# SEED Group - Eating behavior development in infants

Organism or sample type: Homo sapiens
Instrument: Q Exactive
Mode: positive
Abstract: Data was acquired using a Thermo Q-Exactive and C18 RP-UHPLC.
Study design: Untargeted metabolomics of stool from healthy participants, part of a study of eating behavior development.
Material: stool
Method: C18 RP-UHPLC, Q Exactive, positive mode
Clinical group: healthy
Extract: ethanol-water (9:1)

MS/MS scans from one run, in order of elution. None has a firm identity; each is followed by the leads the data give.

MsmsSpectrum(spectrumId="F1", precMz=270.1913, chargeState="1+", retentionTimeS=36, ions=[(270.1917,100,"C12H24N5O2+ precursor"),(211.1439,94,"C11H19N2O2+ loss of CH5N3"),(110.0711,49,"C5H8N3+"),(103.0388,46),(89.0596,39),(183.1490,29,"C10H19N2O+ loss of C2H5N3O"),(133.0857,28),(253.1655,15,"C12H21N4O2+ loss of NH3"),(87.0440,13,"C4H7O2+"),(207.1226,12,"C10H15N4O+ loss of C2H9NO")])
Interpretation: Ion C12H24N5O2+, likely [M+H]+ of C12H23N5O2; structure open. Confidence 0.71.
Candidates for C12H23N5O2 [M+H]+, with the chance of each: cyclo(L-Leu-Arg), CC(C)CC1NC(=O)C(CCCNC(=N)N)NC1=O: 0.30; CCC(C)C1NC(=O)C(CCCNC(=N)N)NC1=O (in silico): 0.05; none of these: 0.65

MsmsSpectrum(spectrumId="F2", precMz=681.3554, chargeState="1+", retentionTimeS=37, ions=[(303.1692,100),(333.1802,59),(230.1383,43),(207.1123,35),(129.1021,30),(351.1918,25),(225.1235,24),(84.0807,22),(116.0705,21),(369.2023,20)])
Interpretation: Small ions: 116.0705 C5H10NO2+, 84.0807 C5H10N+. Often a marker: 84.0807 (lysine or pipecolate immonium); isomers are possible. Tentative formulas, best first: C34H53N2O12+, score 0.14.

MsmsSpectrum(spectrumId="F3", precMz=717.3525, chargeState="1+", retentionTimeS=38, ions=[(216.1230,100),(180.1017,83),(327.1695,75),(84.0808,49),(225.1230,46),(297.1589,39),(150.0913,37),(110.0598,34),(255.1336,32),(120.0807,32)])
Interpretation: Small ions: 120.0807 C8H10N+, 84.0808 C5H10N+. Often a marker: 120.0807 (phenylalanine immonium), 84.0808 (lysine or pipecolate immonium); isomers are possible. Tentative formulas, best first: C32H53N4O14+, score 0.11.
